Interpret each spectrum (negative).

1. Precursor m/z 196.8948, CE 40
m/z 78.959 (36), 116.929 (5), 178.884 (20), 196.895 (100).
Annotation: Reads as inorganic or metal-containing ion. Eluted at 353 s.

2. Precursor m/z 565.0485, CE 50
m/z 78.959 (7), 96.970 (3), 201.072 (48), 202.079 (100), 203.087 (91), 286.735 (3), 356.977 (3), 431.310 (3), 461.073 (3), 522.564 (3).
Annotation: C15H23N2O17P2-; most likely C15H24N2O17P2 as [M-H]-. No structure assigned. Eluted at 354 s.
Structure candidates for C15H24N2O17P2 [M-H]-, most likely first: Uridine diphosphate glucose, O=c1nc(O)ccn1C1OC(COP(=O)(O)OP(=O)(O)OC2OC(CO)C(O)C(O)C2O)C(O)C1O 30%; not listed 70%
Fragment ions: m/z 78.959 O3P-

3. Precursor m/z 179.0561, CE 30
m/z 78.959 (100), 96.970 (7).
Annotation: Best ion formula, uncertain: C6H11O6-. Much of the strong signal is not assigned to this ion. The spectrum may be mixed. Eluted at 355 s.

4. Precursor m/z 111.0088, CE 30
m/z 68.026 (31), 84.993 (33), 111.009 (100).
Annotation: C5H3O3-; most likely C5H4O3 as [M-H]-. No structure assigned. A better scan would help confirm this. Eluted at 360 s.
Structure candidates for C5H4O3 [M-H]-, most likely first: 3-Furoic acid, O=C(O)c1ccoc1 32%; 5-oxo-2H-furan-3-carbaldehyde, O=CC1=CC(=O)OC1 5%; 2-Furoic acid, O=C(O)c1ccco1 5%; not listed 58%
Fragment ions: m/z 84.993 C3HO3- (C2H2 lost); m/z 111.009 C5H3O3- (precursor)

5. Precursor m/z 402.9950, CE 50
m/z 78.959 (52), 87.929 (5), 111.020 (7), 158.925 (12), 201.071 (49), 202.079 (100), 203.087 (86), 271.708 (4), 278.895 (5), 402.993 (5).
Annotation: Ion formula C9H13N2O12P2-; adduct and structure open. Much of the strong signal is not assigned to this ion. Eluted at 358 s.

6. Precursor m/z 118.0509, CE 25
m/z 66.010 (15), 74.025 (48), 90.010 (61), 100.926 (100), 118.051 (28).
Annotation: Ion formula C4H8NO3-; adduct and structure open. The spectrum may be mixed. Eluted at 355 s.

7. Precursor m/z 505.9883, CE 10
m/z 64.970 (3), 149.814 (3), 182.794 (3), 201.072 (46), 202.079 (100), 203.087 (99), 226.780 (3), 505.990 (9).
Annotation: Likely copper adduct ion: CuC13H18N3O12Cl-. Eluted at 353 s.

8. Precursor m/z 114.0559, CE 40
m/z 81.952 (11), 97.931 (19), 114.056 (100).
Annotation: Best ion formula, uncertain: C5H8NO2-. A better scan would help confirm this. Eluted at 352 s.

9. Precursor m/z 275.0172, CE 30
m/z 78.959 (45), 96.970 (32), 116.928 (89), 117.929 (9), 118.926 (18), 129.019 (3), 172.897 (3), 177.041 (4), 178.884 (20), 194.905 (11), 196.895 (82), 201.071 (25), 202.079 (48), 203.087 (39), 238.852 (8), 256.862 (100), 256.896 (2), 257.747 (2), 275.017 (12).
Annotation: C6H12O10P-; most likely C6H13O10P as [M-H]-. No structure assigned. Much of the strong signal is not assigned to this ion. The spectrum may be mixed. Eluted at 358 s.

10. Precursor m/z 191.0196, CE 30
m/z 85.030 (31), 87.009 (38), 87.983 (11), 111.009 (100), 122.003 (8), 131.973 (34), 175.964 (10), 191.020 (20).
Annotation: Tentatively Citric acid, O=C(O)CC(O)(CC(=O)O)C(=O)O or a related isomer (C6H8O7, [M-H]-). The spectrum may be mixed. Eluted at 356 s.
Structure candidates for C6H8O7 [M-H]-, most likely first: Citric acid, O=C(O)CC(O)(CC(=O)O)C(=O)O 42%; not listed 58%
Fragment ions: m/z 85.030 C4H5O2-; m/z 87.009 C3H3O3-; m/z 111.009 C5H3O3- (CH4O4 lost); m/z 191.020 C6H7O7- (precursor)

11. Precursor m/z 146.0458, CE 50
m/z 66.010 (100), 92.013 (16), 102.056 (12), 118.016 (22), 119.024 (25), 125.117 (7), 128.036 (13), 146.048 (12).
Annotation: Ion formula C5H8NO4-; adduct and structure open. The spectrum may be mixed. Eluted at 356 s.

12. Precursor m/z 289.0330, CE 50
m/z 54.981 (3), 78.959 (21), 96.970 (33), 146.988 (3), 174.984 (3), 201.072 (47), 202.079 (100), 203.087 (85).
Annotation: Best ion formula, uncertain: C7H14O10P-. Another ion of the same compound would help confirm this. Much of the strong signal is not assigned to this ion. The spectrum may be mixed. Eluted at 353 s.

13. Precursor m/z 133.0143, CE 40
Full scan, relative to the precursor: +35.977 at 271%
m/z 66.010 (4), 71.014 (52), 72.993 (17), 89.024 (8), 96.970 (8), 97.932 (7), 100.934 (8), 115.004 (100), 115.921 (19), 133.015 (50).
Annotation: Ion formula C4H5O5-; adduct and structure open. A better scan would help confirm this. Eluted at 356 s.
Fragment ions: m/z 71.014 C3H3O2- (CH2O3 lost); m/z 72.993 C2HO3- (C2H4O2 lost); m/z 89.024 C3H5O3- (CO2 lost); m/z 115.004 C4H3O4- (H2O lost); m/z 133.015 C4H5O5- (precursor)

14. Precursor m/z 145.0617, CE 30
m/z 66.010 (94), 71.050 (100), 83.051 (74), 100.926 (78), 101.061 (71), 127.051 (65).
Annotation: C5H9N2O3-; most likely C5H10N2O3 as [M-H]-. No structure assigned. The spectrum may be mixed. Eluted at 354 s.

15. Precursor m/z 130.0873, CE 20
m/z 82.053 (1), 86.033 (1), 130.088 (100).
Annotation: Ion formula C6H12NO2-; adduct and structure open. A better scan would help confirm this. Eluted at 353 s.

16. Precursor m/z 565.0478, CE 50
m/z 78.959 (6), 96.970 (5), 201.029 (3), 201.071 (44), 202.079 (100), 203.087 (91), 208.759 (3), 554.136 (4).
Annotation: C15H23N2O17P2-; most likely C15H24N2O17P2 as [M-H]-. No structure assigned. Eluted at 360 s.
Structure candidates for C15H24N2O17P2 [M-H]-, most likely first: Uridine diphosphate glucose, O=c1nc(O)ccn1C1OC(COP(=O)(O)OP(=O)(O)OC2OC(CO)C(O)C(O)C2O)C(O)C1O 30%; not listed 70%
Fragment ions: m/z 78.959 O3P-; m/z 96.970 H2O4P-

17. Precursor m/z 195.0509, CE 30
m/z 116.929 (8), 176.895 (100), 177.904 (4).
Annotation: Best ion formula, uncertain: C6H11O7-. The spectrum may be mixed. Eluted at 357 s.

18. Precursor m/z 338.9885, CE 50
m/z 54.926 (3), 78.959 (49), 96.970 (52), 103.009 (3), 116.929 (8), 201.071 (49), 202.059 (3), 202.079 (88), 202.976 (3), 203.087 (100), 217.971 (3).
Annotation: Best ion formula, uncertain: C6H13O12P2-. Much of the strong signal is not assigned to this ion. Eluted at 357 s.

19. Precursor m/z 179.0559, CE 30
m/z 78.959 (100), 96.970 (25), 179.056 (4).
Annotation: Best ion formula, uncertain: C6H11O6-. Much of the strong signal is not assigned to this ion. The spectrum may be mixed. Eluted at 361 s.

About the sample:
Acquired on: Thermo Orbitrap Exploris 120
Run type: pooled QC
Sample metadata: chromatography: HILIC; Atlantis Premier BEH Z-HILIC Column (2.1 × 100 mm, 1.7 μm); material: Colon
Data set: Metabolic Flux Analysis of Glycolysis and the Pentose Phosphate Pathway Using U-¹³C-Glucose Stable Isotope Tracing in WT type and TIGAR-knockout HIEC-6 cells
Accession: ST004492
